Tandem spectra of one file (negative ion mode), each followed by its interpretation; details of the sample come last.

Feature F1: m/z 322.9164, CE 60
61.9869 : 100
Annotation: Reads as inorganic or metal-containing ion. RT 1.2 min.

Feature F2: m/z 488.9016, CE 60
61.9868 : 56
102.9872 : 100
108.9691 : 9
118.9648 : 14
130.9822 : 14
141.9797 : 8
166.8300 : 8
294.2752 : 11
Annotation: Reads as inorganic or metal-containing ion. RT 1.2 min.

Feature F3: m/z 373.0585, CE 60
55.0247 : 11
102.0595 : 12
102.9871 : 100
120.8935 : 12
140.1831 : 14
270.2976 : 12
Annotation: Reads as inorganic or metal-containing ion. This scan alone may not settle the call. RT 1.2 min.

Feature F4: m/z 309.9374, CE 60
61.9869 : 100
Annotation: Reads as inorganic or metal-containing ion. This scan alone may not settle the call. RT 1.2 min.

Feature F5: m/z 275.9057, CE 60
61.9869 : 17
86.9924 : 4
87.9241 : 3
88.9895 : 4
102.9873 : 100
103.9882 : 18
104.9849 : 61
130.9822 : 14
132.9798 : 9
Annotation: Reads as inorganic or metal-containing ion. The spectrum may be mixed. RT 1.2 min.

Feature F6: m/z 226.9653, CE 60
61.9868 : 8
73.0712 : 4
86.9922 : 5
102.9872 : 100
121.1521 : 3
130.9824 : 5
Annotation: Reads as inorganic or metal-containing ion. RT 1.3 min.

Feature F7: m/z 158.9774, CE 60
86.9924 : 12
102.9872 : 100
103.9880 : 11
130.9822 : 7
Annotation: Reads as inorganic or metal-containing ion. RT 1.3 min.

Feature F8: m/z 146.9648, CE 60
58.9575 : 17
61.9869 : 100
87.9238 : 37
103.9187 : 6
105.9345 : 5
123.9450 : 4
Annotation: Reads as inorganic or metal-containing ion. RT 1.3 min.

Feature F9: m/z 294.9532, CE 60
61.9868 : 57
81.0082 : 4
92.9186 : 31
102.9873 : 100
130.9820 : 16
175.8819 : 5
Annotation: Reads as inorganic or metal-containing ion. RT 1.3 min.

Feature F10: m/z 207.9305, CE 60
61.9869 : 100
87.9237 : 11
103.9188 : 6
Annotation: Reads as inorganic or metal-containing ion. RT 1.3 min.

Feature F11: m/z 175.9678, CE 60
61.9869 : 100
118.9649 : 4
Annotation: Reads as inorganic or metal-containing ion. RT 1.3 min.

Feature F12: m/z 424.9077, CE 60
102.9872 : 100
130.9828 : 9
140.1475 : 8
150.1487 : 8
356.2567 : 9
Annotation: Reads as inorganic or metal-containing ion. This scan alone may not settle the call. RT 1.3 min.

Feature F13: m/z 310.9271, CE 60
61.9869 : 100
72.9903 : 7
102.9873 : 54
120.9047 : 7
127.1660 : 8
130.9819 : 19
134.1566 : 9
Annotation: Reads as inorganic or metal-containing ion. RT 1.3 min.

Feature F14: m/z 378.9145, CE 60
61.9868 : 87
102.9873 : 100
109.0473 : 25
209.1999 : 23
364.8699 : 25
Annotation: Reads as inorganic or metal-containing ion. RT 1.3 min.

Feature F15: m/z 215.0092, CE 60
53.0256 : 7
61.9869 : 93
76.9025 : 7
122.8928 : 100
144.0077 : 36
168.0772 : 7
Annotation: Reads as inorganic or metal-containing ion. RT 1.4 min.

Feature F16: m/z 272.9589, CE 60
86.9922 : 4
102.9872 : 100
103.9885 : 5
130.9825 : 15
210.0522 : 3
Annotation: Reads as inorganic or metal-containing ion. RT 1.4 min.

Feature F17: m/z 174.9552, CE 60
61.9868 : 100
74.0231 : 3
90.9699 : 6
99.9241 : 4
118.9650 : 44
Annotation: Reads as inorganic or metal-containing ion. This scan alone may not settle the call. RT 1.4 min.

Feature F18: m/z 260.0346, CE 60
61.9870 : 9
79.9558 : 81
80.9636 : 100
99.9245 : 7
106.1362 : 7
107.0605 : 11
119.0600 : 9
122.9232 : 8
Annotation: Reads as inorganic or metal-containing ion. RT 1.4 min.

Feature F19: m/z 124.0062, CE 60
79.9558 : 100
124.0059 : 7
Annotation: Reads as inorganic or metal-containing ion. This scan alone may not settle the call. RT 1.4 min.

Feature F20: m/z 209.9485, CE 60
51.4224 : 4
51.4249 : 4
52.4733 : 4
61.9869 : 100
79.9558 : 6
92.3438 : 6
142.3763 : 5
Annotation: Reads as inorganic or metal-containing ion. This scan alone may not settle the call. RT 1.4 min.

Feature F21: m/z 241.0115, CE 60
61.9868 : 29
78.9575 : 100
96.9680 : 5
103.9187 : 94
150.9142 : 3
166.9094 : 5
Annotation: Reads as inorganic or metal-containing ion. RT 1.4 min.

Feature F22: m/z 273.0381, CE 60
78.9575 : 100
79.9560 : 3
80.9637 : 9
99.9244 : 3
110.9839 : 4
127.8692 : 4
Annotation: Likely formula C7H15O9P ([M-H]-, ion C7H14O9P-). Some main peaks are unassigned, so the spectrum may be mixed. RT 1.5 min.

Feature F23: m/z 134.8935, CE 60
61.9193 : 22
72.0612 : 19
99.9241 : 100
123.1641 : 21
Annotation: Reads as inorganic or metal-containing ion. RT 1.5 min.

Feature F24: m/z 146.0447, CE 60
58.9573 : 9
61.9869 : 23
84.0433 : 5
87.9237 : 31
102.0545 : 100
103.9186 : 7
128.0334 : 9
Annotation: Ion formula probably C5H8NO4-. RT 1.5 min.

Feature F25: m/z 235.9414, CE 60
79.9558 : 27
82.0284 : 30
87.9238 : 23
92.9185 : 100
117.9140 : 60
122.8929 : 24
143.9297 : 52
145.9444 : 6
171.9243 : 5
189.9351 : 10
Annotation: Reads as inorganic or metal-containing ion. RT 1.5 min.

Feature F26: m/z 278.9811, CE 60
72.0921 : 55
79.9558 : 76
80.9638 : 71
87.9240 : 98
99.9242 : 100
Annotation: Reads as inorganic or metal-containing ion. RT 1.5 min.

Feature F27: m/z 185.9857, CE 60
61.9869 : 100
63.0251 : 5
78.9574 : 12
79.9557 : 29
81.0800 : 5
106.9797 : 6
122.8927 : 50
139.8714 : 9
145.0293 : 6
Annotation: Reads as inorganic or metal-containing ion. RT 1.5 min.

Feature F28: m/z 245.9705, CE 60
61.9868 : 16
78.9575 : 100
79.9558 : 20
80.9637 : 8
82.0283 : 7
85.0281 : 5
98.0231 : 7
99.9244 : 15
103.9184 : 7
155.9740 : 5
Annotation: Reads as inorganic or metal-containing ion. RT 1.5 min.

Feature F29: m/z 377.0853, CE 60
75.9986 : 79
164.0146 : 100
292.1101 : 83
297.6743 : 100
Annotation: Ion formula probably C12H22ClO11-. This ion alone may not settle the call. Some main peaks are unassigned, so the spectrum may be mixed. RT 1.5 min.

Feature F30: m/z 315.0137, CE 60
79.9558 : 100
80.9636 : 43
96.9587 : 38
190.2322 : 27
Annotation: Reads as inorganic or metal-containing ion. RT 1.5 min.

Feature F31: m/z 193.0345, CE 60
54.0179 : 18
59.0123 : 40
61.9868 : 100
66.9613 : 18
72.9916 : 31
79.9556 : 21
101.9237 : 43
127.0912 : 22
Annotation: Ion formula probably C6H9O7-. This scan alone may not settle the call. Some main peaks are unassigned, so the spectrum may be mixed. RT 1.5 min.

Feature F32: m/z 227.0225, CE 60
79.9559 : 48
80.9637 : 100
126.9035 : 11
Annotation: Reads as inorganic or metal-containing ion. RT 1.6 min.

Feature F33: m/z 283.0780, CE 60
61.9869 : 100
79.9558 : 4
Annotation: Reads as inorganic or metal-containing ion. RT 1.6 min.

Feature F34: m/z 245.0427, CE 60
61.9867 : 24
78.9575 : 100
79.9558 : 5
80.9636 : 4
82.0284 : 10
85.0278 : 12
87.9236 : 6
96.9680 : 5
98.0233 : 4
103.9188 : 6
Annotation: Reads as inorganic or metal-containing ion. This scan alone may not settle the call. RT 1.6 min.

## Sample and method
Source: Rattus norvegicus
Mass spectrometer: Thermo Q Exactive Orbitrap
Preparation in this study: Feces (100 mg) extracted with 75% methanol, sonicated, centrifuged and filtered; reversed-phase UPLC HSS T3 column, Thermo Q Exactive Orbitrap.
Run details: time: 2 weeks; dose: 0.315 g/kg body weight; treatment: Rhododendron molle extract; material: feces; health: CCl4-induced liver fibrosis
Study: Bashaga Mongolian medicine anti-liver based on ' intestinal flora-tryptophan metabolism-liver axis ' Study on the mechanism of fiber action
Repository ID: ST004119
